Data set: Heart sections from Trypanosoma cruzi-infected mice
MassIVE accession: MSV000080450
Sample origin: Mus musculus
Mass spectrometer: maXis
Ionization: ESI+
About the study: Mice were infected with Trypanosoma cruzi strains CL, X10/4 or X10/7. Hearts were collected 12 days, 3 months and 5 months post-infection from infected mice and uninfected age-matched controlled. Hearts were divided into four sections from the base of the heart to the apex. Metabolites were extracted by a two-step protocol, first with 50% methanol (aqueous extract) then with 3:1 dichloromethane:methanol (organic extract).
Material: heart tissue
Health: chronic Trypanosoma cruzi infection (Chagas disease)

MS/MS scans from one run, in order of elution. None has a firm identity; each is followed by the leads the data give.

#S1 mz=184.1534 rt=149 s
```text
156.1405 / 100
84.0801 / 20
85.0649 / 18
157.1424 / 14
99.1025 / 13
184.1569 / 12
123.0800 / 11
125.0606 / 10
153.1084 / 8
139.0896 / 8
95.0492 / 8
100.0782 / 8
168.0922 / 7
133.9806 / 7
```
Unknown.

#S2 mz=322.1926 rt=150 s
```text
136.0771 / 100 C8H10NO+
160.1143 / 77
145.0891 / 49 C10H11N+•
142.0615 / 44
171.0990 / 39
109.0642 / 39 C7H9O+
322.1936 / 35 C20H24N3O+ (precursor)
121.0483 / 27
92.0495 / 22 C6H6N+
81.0698 / 22 C6H9+
91.0573 / 21
156.0118 / 17
97.0631 / 17
117.0689 / 17
```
Best ion formula, uncertain: C20H24N3O+. Confidence 0.87.

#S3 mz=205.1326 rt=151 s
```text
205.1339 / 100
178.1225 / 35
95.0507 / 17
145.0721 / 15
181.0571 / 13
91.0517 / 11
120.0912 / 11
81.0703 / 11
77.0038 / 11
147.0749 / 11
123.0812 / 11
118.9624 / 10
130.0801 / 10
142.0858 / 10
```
Best ion formula, uncertain: C12H17N2O+. A better scan would help confirm this.

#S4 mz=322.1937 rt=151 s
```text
136.0751 / 100 C8H10NO+
108.0573 / 54 C7H8O+•
160.1138 / 45
121.0516 / 34 C7H7NO+•
145.0877 / 33
81.0703 / 33 C6H9+
142.0596 / 29
122.0592 / 28 C7H8NO+
105.0462 / 25
144.0822 / 23 C10H10N+
322.1965 / 23
91.0526 / 21
156.0107 / 19
106.0649 / 19 C7H8N+
```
Best ion formula, uncertain: C20H24N3O+. A better scan would help confirm this. Confidence 0.68.

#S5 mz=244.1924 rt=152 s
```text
79.0543 / 100 C6H7+
226.1828 / 84
83.0862 / 75 C6H11+
121.1005 / 55 C9H13+
95.0858 / 45 C7H11+
180.1758 / 38 C12H22N+
109.1014 / 32 C8H13+
173.1335 / 30 C13H17+
81.0694 / 27 C6H9+
86.0600 / 27 C4H8NO+
91.0540 / 21 C7H7+
102.0921 / 21 C5H12NO+
163.1476 / 20 C12H19+
93.0715 / 19
```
Best ion formula, uncertain: C13H26NO3+. Confidence 0.83.

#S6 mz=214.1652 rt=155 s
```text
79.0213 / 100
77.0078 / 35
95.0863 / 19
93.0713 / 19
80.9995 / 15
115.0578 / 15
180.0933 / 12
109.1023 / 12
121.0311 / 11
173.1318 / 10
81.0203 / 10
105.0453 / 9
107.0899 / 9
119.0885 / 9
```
Small ions: 109.1023 C8H13+.

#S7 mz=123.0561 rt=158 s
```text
80.0499 / 100 C5H6N+
123.0553 / 86 C6H7N2O+ (precursor)
96.0450 / 40 C5H6NO+
105.0727 / 14
81.0508 / 13
78.0318 / 12
79.0550 / 11
81.0719 / 11
106.0285 / 7 C6H4NO+
105.0434 / 6
95.0971 / 5
96.0890 / 4
```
[M+H]+ of C6H6N2O, probably Nicotinamide, NC(=O)c1cccnc1. Likely class: Pyridines and derivatives. Confidence 0.88.
Ranked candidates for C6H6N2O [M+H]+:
Nicotinamide, NC(=O)c1cccnc1 0.88
not listed 0.12

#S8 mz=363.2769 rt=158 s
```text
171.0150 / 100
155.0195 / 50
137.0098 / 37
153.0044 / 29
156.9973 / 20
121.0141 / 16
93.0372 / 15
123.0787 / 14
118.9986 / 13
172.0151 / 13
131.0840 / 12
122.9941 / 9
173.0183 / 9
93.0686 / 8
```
No annotation.

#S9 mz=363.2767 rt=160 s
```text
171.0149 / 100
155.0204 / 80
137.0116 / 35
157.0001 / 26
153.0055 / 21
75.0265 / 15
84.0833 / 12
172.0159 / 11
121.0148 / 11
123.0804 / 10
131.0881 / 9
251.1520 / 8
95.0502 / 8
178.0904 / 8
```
Small ions: 95.0502 C6H7O+.

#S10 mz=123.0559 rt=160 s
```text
123.0554 / 100 C6H7N2O+ (precursor)
80.0496 / 83 C5H6N+
96.0451 / 38 C5H6NO+
78.0342 / 16 C5H4N+
81.0705 / 14
79.0528 / 10
107.0466 / 4
95.0515 / 3
104.0560 / 3
91.0547 / 3
106.0268 / 3
```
[M+H]+ of C6H6N2O, probably Nicotinamide, NC(=O)c1cccnc1. Likely class: Pyridines and derivatives. Confidence 0.87.
Ranked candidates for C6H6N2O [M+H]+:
Nicotinamide, NC(=O)c1cccnc1 0.87
not listed 0.13

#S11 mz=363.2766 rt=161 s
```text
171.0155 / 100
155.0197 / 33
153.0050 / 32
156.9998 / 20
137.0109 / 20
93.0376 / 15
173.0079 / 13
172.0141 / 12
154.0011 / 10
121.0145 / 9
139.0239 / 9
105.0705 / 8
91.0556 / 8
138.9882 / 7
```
Small ions: 105.0705 C8H9+.

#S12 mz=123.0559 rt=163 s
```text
80.0498 / 100 C5H6N+
123.0559 / 89 C6H7N2O+ (precursor)
96.0444 / 43 C5H6NO+
78.0324 / 12
95.0884 / 8
85.0326 / 7
99.9443 / 6
81.0550 / 5
106.0471 / 5
106.0262 / 4
107.0597 / 4
105.0455 / 4 C6H5N2+
81.0692 / 4
```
[M+H]+ of C6H6N2O, probably Nicotinamide, NC(=O)c1cccnc1. A better scan would help confirm this. Confidence 0.86.
Ranked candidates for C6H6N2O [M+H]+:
Nicotinamide, NC(=O)c1cccnc1 0.86
not listed 0.14

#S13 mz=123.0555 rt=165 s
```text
80.0495 / 100 C5H6N+
123.0559 / 55 C6H7N2O+ (precursor)
96.0439 / 18 C5H6NO+
81.0715 / 8
78.0361 / 3
108.0537 / 3
```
[M+H]+ of C6H6N2O, probably Nicotinamide, NC(=O)c1cccnc1. Confidence 0.88.
Ranked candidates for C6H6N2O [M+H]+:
Nicotinamide, NC(=O)c1cccnc1 0.88
not listed 0.12

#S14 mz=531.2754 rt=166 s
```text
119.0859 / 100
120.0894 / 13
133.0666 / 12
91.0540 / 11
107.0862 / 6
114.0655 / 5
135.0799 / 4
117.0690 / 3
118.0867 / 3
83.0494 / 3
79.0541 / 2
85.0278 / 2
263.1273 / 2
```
Small ions: 119.0859 C9H11+, 114.0655 C4H8N3O+, 107.0862 C8H11+, 91.0540 C7H7+.

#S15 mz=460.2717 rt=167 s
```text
119.0857 / 100 C9H11+
107.0853 / 38 C8H11+
135.0817 / 28 C9H11O+
120.0888 / 12
415.2110 / 8 C24H31O6+
81.0709 / 8 C6H9+
85.0268 / 7
79.0552 / 7 C6H7+
105.0690 / 6 C8H9+
416.2186 / 6
123.0814 / 6 C8H11O+
91.0557 / 5
119.0628 / 5
121.1022 / 4 C9H13+
```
Best ion formula, uncertain: C26H38NO6+. A better scan would help confirm this. Confidence 0.89.

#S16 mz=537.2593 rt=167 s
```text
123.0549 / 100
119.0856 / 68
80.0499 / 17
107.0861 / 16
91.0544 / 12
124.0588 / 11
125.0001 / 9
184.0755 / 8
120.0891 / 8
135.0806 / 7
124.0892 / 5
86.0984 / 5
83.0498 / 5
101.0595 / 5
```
Small ions: 119.0856 C9H11+, 107.0861 C8H11+, 91.0544 C7H7+, 80.0499 C5H6N+.

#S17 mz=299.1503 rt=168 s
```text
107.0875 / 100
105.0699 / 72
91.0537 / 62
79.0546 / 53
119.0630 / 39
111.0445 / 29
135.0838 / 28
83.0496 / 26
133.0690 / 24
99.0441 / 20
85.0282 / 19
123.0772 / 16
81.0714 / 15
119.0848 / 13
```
Best ion formula, uncertain: C15H23O6+. This ion alone may not settle the call. Much of the strong signal is not assigned to this ion.

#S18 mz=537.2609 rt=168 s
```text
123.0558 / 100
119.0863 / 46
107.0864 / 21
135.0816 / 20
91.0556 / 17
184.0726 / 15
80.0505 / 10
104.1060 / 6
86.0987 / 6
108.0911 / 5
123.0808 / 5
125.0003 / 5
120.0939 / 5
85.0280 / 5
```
Small ions: 135.0816 C9H11O+, 119.0863 C9H11+, 107.0864 C8H11+, 85.0280 C4H5O2+, 80.0505 C5H6N+.

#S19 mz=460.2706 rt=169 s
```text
119.0858 / 100 C9H11+
107.0865 / 38 C8H11+
415.2116 / 23 C24H31O6+
135.0832 / 16
91.0550 / 13 C7H7+
184.0743 / 12 C9H12O4+•
83.0482 / 12 C5H7O+
129.0537 / 10
85.0268 / 8
109.1004 / 7 C8H13+
125.0032 / 7
99.0434 / 6 C5H7O2+
121.0973 / 6
460.2692 / 6 C26H38NO6+ (precursor)
```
Ion formula C26H38NO6+; adduct and structure open. A better scan would help confirm this. Confidence 0.93.

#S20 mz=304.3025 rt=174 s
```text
91.0544 / 100 C7H7+
304.3029 / 26 C21H38N+ (precursor)
212.2393 / 16
92.0566 / 6
213.2415 / 3
184.0721 / 3
86.0977 / 2
```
[M]+ of C21H38N; probably Benzododecinium, CCCCCCCCCCCC[N+](C)(C)Cc1ccccc1 or a near isomer. Likely class: Benzene and substituted derivatives. A better scan would help confirm this. Confidence 0.86.
Ranked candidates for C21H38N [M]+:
Benzododecinium, CCCCCCCCCCCC[N+](C)(C)Cc1ccccc1 0.86
not listed 0.14

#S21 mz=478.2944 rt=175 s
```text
337.2763 / 100 C21H37O3+
184.0739 / 74 C5H15NO4P+
339.2929 / 53
93.0696 / 30 C7H9+
79.0538 / 28 C6H7+
120.0845 / 23
133.1019 / 20 C10H13+
81.0704 / 19 C6H9+
84.0790 / 19
475.3095 / 16
478.2882 / 15 C23H45NO7P+ (precursor)
121.1043 / 14
123.0776 / 14
166.0918 / 14
```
Best ion formula, uncertain: C23H45NO7P+. Confidence 0.58.

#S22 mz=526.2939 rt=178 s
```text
91.0538 / 100 C7H7+
79.0538 / 67 C6H7+
184.0741 / 66 C5H15NO4P+
385.2762 / 56 C25H37O3+
81.0707 / 53 C6H9+
93.0700 / 43 C7H9+
125.0001 / 41 C2H6O4P+
86.0971 / 40 C5H12N+
387.2885 / 38 C25H39O3+
119.0859 / 33 C9H11+
105.0705 / 31 C8H9+
98.9837 / 29 H4O4P+
104.1074 / 27 C5H14NO+
526.2929 / 22 C27H45NO7P+ (precursor)
```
Best ion formula, uncertain: C27H45NO7P+. Confidence 0.52.

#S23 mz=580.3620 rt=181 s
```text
184.0743 / 100 C5H15NO4P+
86.0967 / 36 C5H12N+
125.0007 / 29 C2H6O4P+
580.3625 / 9 C28H55NO9P+ (precursor)
87.1004 / 4
185.0778 / 3
104.1079 / 3
98.9840 / 3
85.0285 / 2
```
Likely formula C28H54NO9P ([M+H]+, ion C28H55NO9P+). Likely class: Glycerophospholipids. Confidence 0.93.

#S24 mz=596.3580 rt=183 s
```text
184.0748 / 100
125.0002 / 34 C2H6O4P+
86.0966 / 32 C5H12N+
104.1082 / 8 C5H14NO+
185.0778 / 7
98.9851 / 7 H4O4P+
596.3569 / 5 C28H55NO10P+ (precursor)
594.3749 / 4
87.0986 / 3
453.3217 / 2
```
Likely the lipid PC 20:1;O2 (C28H54NO10P, [M+H]+). Confidence 0.77.

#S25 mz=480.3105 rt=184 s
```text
86.0960 / 100 C5H12N+
184.0734 / 91 C5H15NO4P+
339.2900 / 77 C21H39O3+
104.1071 / 76 C5H14NO+
125.0008 / 76 C2H6O4P+
98.9852 / 66 H4O4P+
81.0684 / 35
95.0875 / 28
166.0621 / 22 C5H13NO3P+
83.0861 / 20 C6H11+
478.3316 / 18
107.0888 / 18
123.0571 / 17
338.2802 / 17
```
Best ion formula, uncertain: C23H47NO7P+. Likely class: Glycerophospholipids. Confidence 0.89.

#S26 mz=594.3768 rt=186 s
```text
184.0746 / 100 C5H15NO4P+
86.0966 / 42 C5H12N+
125.0005 / 33 C2H6O4P+
185.0778 / 7
594.3766 / 6 C29H57NO9P+ (precursor)
104.1079 / 5 C5H14NO+
143.0118 / 4
98.9852 / 3
87.1003 / 2
```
Likely the lipid PC 21:1;O (C29H57NO9P, [M]+). Confidence 0.84.

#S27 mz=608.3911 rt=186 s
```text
184.0744 / 100 C5H15NO4P+
125.0000 / 35 C2H6O4P+
86.0968 / 35 C5H12N+
98.9829 / 5
606.3810 / 3
185.0748 / 2
```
A weak lead: PC 22:1;O, C30H58NO9P, [M+H]+. Confidence 0.64.

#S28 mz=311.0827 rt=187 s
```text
108.0458 / 100
92.0506 / 92 C6H6N+
156.0784 / 60
156.0111 / 46 C6H6NO2S+
91.0548 / 29 C7H7+
154.0642 / 28
245.1079 / 26
98.9842 / 23
93.0554 / 17
116.9828 / 16
311.0819 / 16 C12H15N4O4S+ (precursor)
98.0703 / 15
172.9499 / 13
183.1822 / 12
```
[M+H]+ of C12H14N4O4S; best candidate, uncertain: Sulfadoxine, COc1ncnc(NS(=O)(=O)c2ccc(N)cc2)c1OC. Confidence 0.58.
Ranked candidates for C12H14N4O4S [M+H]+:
Sulfadoxine, COc1ncnc(NS(=O)(=O)c2ccc(N)cc2)c1OC 0.58
Sulfadimethoxine, COc1cc(NS(=O)(=O)c2ccc(N)cc2)nc(OC)n1 0.29
sulphamoprine, COc1cc(OC)nc(NS(=O)(=O)c2ccc(N)cc2)n1 0.03
not listed 0.10

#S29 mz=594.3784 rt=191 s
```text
184.0744 / 100 C5H15NO4P+
86.0963 / 37 C5H12N+
125.0003 / 28 C2H6O4P+
98.9837 / 4
104.1044 / 3
185.0772 / 3
591.4146 / 3
594.3846 / 3 C29H57NO9P+ (precursor)
```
Likely the lipid PC 21:1;O (C29H57NO9P, [M]+). Confidence 0.83.
